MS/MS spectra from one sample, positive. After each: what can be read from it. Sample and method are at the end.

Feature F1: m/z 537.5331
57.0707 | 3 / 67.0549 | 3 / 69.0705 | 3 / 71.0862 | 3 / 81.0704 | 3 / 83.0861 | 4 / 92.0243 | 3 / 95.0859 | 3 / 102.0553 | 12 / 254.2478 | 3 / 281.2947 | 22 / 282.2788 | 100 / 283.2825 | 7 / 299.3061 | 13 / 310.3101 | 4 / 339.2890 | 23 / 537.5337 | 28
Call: Composition C34H69N2O2+; not identified further. Retention 15.1 min.

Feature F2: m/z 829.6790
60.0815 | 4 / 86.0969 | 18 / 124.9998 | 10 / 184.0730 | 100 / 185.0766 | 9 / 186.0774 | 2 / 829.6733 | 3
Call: Ion formula probably C47H94N2O7P+. Confidence 0.64. Retention 15.2 min.
Annotated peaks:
- 829.6733 C47H94N2O7P+ precursor
- 184.0730 C5H15NO4P+
- 124.9998 C2H6O4P+
- 86.0969 C5H12N+

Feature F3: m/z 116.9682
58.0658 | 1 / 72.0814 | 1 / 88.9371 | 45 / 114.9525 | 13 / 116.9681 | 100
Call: Reads as inorganic or metal-containing ion. Confidence 0.80. Retention 15.2 min.

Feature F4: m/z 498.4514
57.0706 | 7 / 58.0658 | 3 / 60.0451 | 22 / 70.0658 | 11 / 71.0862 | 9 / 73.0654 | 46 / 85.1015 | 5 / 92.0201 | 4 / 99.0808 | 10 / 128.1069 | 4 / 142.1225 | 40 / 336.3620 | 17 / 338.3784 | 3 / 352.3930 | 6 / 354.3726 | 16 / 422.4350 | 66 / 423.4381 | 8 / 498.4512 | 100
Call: Composition C30H60NO4+; not identified further. Confidence 0.92. Retention 15.3 min.
Annotated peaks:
- 498.4512 C30H60NO4+ precursor
- 338.3784 C23H48N+ (loss of C7H12O4)
- 142.1225 C8H16NO+
- 128.1069 C7H14NO+
- 99.0808 C6H11O+
- 85.1015 C6H13+
- 73.0654 C4H9O+
- 71.0862 C5H11+
- 70.0658 C4H8N+
- 60.0451 C2H6NO+
- 58.0658 C3H8N+
- 57.0706 C4H9+

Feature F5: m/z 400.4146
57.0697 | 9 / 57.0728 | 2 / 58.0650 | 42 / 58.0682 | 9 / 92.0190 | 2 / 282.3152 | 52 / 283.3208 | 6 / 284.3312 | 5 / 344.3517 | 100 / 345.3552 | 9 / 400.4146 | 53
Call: Likely formula C25H54NO2 ([M]+, ion C25H54NO2+). Retention 15.2 min.

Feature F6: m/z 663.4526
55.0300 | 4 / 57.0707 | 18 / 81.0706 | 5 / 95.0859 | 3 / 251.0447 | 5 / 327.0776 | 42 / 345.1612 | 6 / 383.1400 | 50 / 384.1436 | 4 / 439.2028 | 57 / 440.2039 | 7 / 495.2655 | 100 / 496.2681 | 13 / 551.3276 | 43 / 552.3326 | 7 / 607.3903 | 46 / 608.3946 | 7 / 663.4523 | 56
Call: Likely Tris(2,4-di-tert-butylphenyl)phosphate, CC(C)(C)c1ccc(OP(=O)(Oc2ccc(C(C)(C)C)cc2C(C)(C)C)Oc2ccc(C(C)(C)C)cc2C(C)(C)C)c(C(C)(C)C)c1 or a close isomer (C42H63O4P, [M+H]+). Retention 15.2 min.

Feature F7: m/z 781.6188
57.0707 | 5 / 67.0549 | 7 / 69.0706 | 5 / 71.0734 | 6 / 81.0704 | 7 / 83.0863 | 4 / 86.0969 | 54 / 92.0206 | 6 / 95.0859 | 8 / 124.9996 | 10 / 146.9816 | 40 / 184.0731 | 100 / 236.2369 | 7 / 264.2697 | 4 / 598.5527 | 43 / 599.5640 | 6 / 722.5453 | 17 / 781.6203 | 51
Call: Ion formula probably C43H87N2NaO6P+. Confidence 0.75. Retention 15.5 min.
Annotated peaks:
- 781.6203 C43H87N2NaO6P+ precursor
- 722.5453 C40H78NNaO6P+ (loss of C3H9N)
- 598.5527 C38H73NNaO2+ (loss of C5H14NO4P)
- 264.2697 C18H34N+
- 236.2369 C16H30N+
- 146.9816 C2H5NaO4P+
- 95.0859 C7H11+
- 86.0969 C5H12N+
- 83.0863 C6H11+
- 81.0704 C6H9+
- 69.0706 C5H9+
- 67.0549 C5H7+
- 57.0707 C4H9+

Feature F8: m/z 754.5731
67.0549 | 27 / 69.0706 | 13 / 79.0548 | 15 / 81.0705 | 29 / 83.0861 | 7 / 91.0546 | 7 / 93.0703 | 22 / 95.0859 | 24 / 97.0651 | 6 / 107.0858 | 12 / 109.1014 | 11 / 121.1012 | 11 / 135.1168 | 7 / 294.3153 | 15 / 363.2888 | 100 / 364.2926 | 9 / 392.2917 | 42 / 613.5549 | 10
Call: Composition C43H81NO7P+; not identified further. Likely class: Glycerophospholipids. Confidence 0.99. Retention 15.5 min.
Annotated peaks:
- 613.5549 C41H73O3+ (loss of C2H8NO4P)
- 294.3153 C20H40N+
- 135.1168 C10H15+
- 121.1012 C9H13+
- 109.1014 C8H13+
- 107.0858 C8H11+
- 97.0651 C6H9O+
- 95.0859 C7H11+
- 93.0703 C7H9+
- 91.0546 C7H7+
- 83.0861 C6H11+
- 81.0705 C6H9+
- 79.0548 C6H7+
- 69.0706 C5H9+
- 67.0549 C5H7+

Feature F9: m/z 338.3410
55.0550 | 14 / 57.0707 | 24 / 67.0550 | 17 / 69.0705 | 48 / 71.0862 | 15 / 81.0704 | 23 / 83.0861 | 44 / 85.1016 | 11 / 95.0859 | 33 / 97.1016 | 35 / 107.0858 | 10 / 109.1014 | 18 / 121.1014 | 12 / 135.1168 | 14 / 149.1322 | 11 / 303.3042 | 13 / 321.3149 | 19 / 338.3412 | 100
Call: Likely formula C22H43NO ([M+H]+, ion C22H44NO+). Likely class: Fatty Acyls. Confidence 0.93. Retention 15.2 min.
Annotated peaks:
- 338.3412 C22H44NO+ precursor
- 321.3149 C22H41O+ (loss of NH3)
- 149.1322 C11H17+ (loss of C11H27NO)
- 135.1168 C10H15+
- 121.1014 C9H13+
- 109.1014 C8H13+
- 107.0858 C8H11+
- 97.1016 C7H13+
- 95.0859 C7H11+
- 85.1016 C6H13+
- 83.0861 C6H11+
- 81.0704 C6H9+
- 71.0862 C5H11+
- 69.0705 C5H9+
- 67.0550 C5H7+
- 57.0707 C4H9+
- 55.0550 C4H7+

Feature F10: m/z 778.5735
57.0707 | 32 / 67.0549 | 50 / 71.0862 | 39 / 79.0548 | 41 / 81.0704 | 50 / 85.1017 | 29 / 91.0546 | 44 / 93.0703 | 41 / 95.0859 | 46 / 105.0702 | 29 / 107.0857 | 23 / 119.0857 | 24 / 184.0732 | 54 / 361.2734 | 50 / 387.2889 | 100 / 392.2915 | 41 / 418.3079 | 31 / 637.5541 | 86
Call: Ion formula probably C45H81NO7P+. Likely class: Glycerophospholipids. Confidence 0.87. Retention 15.2 min.
Annotated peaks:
- 418.3079 C22H45NO4P+
- 361.2734 C23H37O3+
- 184.0732 C5H15NO4P+
- 119.0857 C9H11+
- 107.0857 C8H11+
- 105.0702 C8H9+
- 95.0859 C7H11+
- 93.0703 C7H9+
- 91.0546 C7H7+
- 85.1017 C6H13+
- 81.0704 C6H9+
- 79.0548 C6H7+
- 71.0862 C5H11+
- 67.0549 C5H7+
- 57.0707 C4H9+

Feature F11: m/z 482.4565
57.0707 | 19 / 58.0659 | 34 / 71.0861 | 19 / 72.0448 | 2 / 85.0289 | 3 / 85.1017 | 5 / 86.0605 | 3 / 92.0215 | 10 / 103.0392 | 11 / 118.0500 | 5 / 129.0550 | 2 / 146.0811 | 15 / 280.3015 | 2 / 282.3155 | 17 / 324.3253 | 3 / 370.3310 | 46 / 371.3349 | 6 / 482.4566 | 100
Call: Low-mass fragments fit 146.0811 C6H12NO3+, 118.0500 C4H8NO3+, 103.0392 C4H7O3+, 86.0605 C4H8NO+, 85.1017 C6H13+, 85.0289 C4H5O2+, 71.0861 C5H11+. Formula: undetermined. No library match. Retention 15.3 min.

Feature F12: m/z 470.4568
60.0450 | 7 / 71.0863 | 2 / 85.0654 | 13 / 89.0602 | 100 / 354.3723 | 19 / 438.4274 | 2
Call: Ion formula probably C29H60NO3+. Confidence 0.88. Retention 15.4 min.
Annotated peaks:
- 85.0654 C5H9O+
- 60.0450 C2H6NO+

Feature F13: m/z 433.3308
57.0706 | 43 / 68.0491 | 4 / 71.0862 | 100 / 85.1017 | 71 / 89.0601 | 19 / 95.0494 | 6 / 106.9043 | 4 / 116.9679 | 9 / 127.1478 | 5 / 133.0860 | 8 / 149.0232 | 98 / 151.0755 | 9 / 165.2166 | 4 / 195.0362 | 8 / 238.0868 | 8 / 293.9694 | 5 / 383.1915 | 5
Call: Likely formula C27H44O4 ([M+H]+, ion C27H45O4+). Likely class: Benzene and substituted derivatives. Confidence 0.90. Retention 15.3 min.
Ranked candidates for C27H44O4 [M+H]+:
- CC(C)CCCCCCCOC(=O)c1ccccc1C(=O)OCCCCCCC(C)C (14%)
- 2-O-decyl 1-O-nonyl benzene-1,2-dicarboxylate, CCCCCCCCCCOC(=O)c1ccccc1C(=O)OCCCCCCCCC (9%)
- none of these (77%)
Annotated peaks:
- 151.0755 C9H11O2+
- 149.0232 C8H5O3+
- 127.1478 C9H19+
- 95.0494 C6H7O+
- 85.1017 C6H13+
- 71.0862 C5H11+
- 57.0706 C4H9+

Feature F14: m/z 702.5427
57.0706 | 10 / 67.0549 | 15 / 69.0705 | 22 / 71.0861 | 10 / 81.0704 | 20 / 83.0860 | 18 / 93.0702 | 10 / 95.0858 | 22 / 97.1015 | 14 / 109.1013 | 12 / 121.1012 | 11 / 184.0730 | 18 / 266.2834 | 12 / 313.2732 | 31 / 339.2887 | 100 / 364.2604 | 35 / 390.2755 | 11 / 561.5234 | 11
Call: Composition C39H77NO7P+; not identified further. Retention 15.2 min.

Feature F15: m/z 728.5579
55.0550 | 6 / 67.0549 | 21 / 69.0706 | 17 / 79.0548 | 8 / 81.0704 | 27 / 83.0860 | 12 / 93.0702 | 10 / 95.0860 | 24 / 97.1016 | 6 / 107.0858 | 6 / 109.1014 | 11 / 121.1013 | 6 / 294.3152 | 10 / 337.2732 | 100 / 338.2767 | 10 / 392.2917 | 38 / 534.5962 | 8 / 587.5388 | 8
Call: Composition C41H79NO7P+; not identified further. Likely class: Glycerophospholipids. Confidence 1.00. Retention 15.4 min.
Annotated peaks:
- 392.2917 C24H40O4+•
- 294.3152 C20H40N+
- 121.1013 C9H13+
- 109.1014 C8H13+
- 107.0858 C8H11+
- 97.1016 C7H13+
- 95.0860 C7H11+
- 93.0702 C7H9+
- 83.0860 C6H11+
- 81.0704 C6H9+
- 79.0548 C6H7+
- 69.0706 C5H9+
- 67.0549 C5H7+
- 55.0550 C4H7+

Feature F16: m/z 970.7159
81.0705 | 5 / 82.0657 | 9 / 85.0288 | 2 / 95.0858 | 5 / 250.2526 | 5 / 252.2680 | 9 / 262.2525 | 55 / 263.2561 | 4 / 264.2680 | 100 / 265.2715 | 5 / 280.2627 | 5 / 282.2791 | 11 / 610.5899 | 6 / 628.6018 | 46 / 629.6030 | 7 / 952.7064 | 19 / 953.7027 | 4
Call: Composition C54H100NO13+; not identified further. Retention 15.3 min.

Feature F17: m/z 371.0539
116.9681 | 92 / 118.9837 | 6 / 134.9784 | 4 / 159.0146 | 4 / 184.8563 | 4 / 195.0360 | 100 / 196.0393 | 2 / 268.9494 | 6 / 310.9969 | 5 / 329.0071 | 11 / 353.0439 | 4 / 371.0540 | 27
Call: Reads as metal adduct ion. Confidence 0.78. Retention 15.5 min.

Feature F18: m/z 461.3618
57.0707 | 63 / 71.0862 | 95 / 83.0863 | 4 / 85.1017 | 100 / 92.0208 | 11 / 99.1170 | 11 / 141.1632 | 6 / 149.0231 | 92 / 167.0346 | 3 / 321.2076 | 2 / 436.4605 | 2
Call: [M+H]+ of C29H48O4; a weak lead is CC(C)CCCCCCCCOC(=O)c1ccccc1C(=O)OCCCCCCCC(C)C or something close to it. Likely class: Benzene and substituted derivatives. Confidence 0.51. Retention 15.2 min.
Ranked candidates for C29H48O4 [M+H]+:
- CC(C)CCCCCCCCOC(=O)c1ccccc1C(=O)OCCCCCCCC(C)C (16%)
- 1-O-decyl 2-O-undecyl benzene-1,2-dicarboxylate, CCCCCCCCCCCOC(=O)c1ccccc1C(=O)OCCCCCCCCCC (8%)
- CC(C)CCCCCCCCCCOC(=O)c1ccccc1C(=O)OCCCCCC(C)C (5%)
- 1-O-decyl 2-O-(9-methyldecyl) benzene-1,2-dicarboxylate, CCCCCCCCCCOC(=O)c1ccccc1C(=O)OCCCCCCCCC(C)C (4%)
- 2-O-(8-methylnonyl) 1-O-undecyl benzene-1,2-dicarboxylate, CCCCCCCCCCCOC(=O)c1ccccc1C(=O)OCCCCCCCC(C)C (3%)
- none of these (64%)
Annotated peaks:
- 149.0231 C8H5O3+
- 141.1632 C10H21+
- 99.1170 C7H15+
- 85.1017 C6H13+
- 71.0862 C5H11+
- 57.0707 C4H9+

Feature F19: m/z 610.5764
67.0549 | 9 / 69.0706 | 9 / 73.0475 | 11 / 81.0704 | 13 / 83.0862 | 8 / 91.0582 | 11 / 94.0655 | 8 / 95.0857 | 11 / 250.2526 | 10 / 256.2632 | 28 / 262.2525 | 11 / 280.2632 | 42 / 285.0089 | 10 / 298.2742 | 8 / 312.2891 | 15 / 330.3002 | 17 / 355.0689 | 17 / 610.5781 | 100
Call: Ion formula probably C38H76NO4+. Confidence 0.69. Retention 15.2 min.
Annotated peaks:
- 610.5781 C38H76NO4+ precursor
- 330.3002 C19H40NO3+
- 298.2742 C18H36NO2+
- 256.2632 C16H34NO+
- 250.2526 C17H32N+
- 95.0857 C7H11+
- 94.0655 C6H8N+
- 83.0862 C6H11+
- 81.0704 C6H9+
- 69.0706 C5H9+
- 67.0549 C5H7+

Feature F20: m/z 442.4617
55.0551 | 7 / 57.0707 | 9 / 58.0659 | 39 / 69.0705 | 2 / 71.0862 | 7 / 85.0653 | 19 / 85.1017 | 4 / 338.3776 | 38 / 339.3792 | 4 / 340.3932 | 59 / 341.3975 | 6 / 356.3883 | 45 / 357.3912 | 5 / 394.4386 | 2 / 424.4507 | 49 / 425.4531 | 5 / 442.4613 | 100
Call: Composition C28H60NO2+; not identified further. Retention 15.5 min.

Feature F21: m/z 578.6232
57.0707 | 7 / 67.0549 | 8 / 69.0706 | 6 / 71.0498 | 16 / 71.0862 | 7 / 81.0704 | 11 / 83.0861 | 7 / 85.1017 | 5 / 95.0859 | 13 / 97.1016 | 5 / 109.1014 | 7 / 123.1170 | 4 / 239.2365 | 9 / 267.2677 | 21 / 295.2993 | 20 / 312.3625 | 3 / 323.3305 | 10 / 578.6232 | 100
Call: Low-mass fragments fit 123.1170 C9H15+, 109.1014 C8H13+, 97.1016 C7H13+, 95.0859 C7H11+, 85.1017 C6H13+, 83.0861 C6H11+, 81.0704 C6H9+, 71.0862 C5H11+, 71.0498 C4H7O+, 69.0706 C5H9+, 67.0549 C5H7+. Formula: undetermined. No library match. Retention 15.5 min.

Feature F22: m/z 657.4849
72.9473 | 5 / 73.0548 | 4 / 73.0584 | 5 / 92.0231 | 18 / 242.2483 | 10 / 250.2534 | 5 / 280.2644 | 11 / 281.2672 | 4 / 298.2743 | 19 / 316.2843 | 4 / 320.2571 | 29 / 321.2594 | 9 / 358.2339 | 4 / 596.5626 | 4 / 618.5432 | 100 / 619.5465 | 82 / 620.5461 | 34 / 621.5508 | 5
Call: Ion formula probably C39H70KO5+. Another ion of the same compound would help confirm this. Retention 15.5 min.

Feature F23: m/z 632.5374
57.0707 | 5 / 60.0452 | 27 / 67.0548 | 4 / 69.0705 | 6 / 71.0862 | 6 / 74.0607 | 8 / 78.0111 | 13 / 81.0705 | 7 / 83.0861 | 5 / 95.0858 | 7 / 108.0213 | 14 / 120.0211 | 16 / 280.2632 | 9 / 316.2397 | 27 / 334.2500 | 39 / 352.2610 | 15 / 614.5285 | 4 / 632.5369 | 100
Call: Neutral losses: H2O to 614.5285. Low-mass fragments fit 95.0858 C7H11+, 83.0861 C6H11+, 81.0705 C6H9+, 74.0607 C3H8NO+, 71.0862 C5H11+, 69.0705 C5H9+, 67.0548 C5H7+. Formula: undetermined. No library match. Retention 15.2 min.

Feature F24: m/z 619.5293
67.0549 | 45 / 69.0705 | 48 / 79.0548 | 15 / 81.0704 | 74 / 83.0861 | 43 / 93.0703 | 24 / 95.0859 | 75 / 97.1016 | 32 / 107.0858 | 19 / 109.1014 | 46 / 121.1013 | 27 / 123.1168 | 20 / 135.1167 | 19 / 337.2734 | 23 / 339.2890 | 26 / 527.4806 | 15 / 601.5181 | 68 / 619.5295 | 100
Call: Likely formula C39H70O5 ([M+H]+, ion C39H71O5+). Confidence 0.82. Retention 15.5 min.
Annotated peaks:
- 619.5295 C39H71O5+ precursor
- 337.2734 C21H37O3+
- 135.1167 C10H15+
- 123.1168 C9H15+
- 121.1013 C9H13+
- 109.1014 C8H13+
- 107.0858 C8H11+
- 97.1016 C7H13+
- 95.0859 C7H11+
- 93.0703 C7H9+
- 83.0861 C6H11+
- 81.0704 C6H9+
- 79.0548 C6H7+
- 69.0705 C5H9+
- 67.0549 C5H7+

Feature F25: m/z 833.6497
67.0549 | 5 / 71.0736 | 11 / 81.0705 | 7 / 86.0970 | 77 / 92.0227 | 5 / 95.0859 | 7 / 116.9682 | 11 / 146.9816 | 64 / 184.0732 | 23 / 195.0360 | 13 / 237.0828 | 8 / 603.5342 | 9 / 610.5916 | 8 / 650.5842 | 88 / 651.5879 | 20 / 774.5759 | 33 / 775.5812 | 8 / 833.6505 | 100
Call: Composition C47H91N2NaO6P+; not identified further. Likely class: Sphingolipids. Confidence 0.99. Retention 15.5 min.
Annotated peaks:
- 833.6505 C47H91N2NaO6P+ precursor
- 146.9816 C2H5NaO4P+
- 95.0859 C7H11+
- 86.0970 C5H12N+
- 81.0705 C6H9+
- 67.0549 C5H7+

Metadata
Sample origin: Homo sapiens
Mass spectrometer: Q-Exactive MS
Study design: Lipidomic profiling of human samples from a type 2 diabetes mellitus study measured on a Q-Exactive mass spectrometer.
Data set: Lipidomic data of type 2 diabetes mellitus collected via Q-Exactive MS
Tags: metabolomics
Accession: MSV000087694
